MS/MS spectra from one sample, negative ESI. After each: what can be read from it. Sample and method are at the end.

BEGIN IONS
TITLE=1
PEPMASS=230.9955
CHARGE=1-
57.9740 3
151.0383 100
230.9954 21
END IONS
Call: Likely formula C8H8O6S ([M-H]-, ion C8H7O6S-). Observed at 1.1 min. Energy setting: 30.
Peaks: 230.9954 C8H7O6S- (precursor); 151.0383 C8H7O3- (SO3 lost)

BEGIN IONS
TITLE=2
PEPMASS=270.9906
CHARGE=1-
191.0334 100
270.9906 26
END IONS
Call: Ion formula C10H7O7S-; adduct and structure open. This scan alone may not settle the call. Observed at 1.2 min. Energy setting: 30.
Peaks: 270.9906 C10H7O7S- (precursor); 191.0334 C10H7O4- (SO3 lost)

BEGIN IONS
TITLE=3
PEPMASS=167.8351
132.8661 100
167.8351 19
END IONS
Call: Likely inorganic or metal-containing ion. Observed at 1.2 min. Energy setting: 30.

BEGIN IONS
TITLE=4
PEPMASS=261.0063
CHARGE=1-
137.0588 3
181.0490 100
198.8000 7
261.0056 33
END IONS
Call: Likely formula C9H10O7S ([M-H]-, ion C9H9O7S-). Observed at 1.2 min. Energy setting: 30.
Peaks: 261.0056 C9H9O7S- (precursor); 181.0490 C9H9O4- (SO3 lost)

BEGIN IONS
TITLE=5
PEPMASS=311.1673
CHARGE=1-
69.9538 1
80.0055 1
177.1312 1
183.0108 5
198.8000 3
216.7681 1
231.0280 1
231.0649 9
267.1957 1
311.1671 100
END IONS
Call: Ion formula C17H27O3S-; adduct and structure open. This scan alone may not settle the call. Observed at 1.2 min. Energy setting: 30.

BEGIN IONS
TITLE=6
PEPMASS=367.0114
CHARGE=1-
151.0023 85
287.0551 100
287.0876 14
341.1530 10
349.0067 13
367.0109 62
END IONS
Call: Likely formula C15H12O9S ([M-H]-, ion C15H11O9S-). This scan alone may not settle the call. Observed at 1.2 min. Energy setting: 30.
Candidates for C15H12O9S [M-H]-, with the chance of each: O=C1CC(c2ccc(O)c(OS(=O)(=O)O)c2)Oc2cc(O)cc(O)c21 (in silico): 0.05; O=C1CC(c2ccc(OS(=O)(=O)O)c(O)c2)Oc2cc(O)cc(O)c21 (in silico): 0.05; none of these: 0.90
Peaks: 367.0109 C15H11O9S- (precursor); 287.0551 C15H11O6- (SO3 lost)

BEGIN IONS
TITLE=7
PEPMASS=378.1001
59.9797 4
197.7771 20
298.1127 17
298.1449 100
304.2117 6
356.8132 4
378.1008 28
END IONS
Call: Ion formula C18H20NO6S-; adduct and structure open. This scan alone may not settle the call. Observed at 1.1 min. Energy setting: 30.

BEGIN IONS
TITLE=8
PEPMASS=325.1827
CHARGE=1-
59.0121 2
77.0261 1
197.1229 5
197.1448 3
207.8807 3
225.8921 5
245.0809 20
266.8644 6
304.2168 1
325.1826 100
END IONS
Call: Ion formula C18H29O3S-; adduct and structure open. This scan alone may not settle the call. Observed at 1.2 min. Energy setting: 30.

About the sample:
Acquired on: Thermo Q Exactive Plus Orbitrap
Run type: pooled QC
Method: HILIC, negative mode
Sample: material: Jejunum
Dataset: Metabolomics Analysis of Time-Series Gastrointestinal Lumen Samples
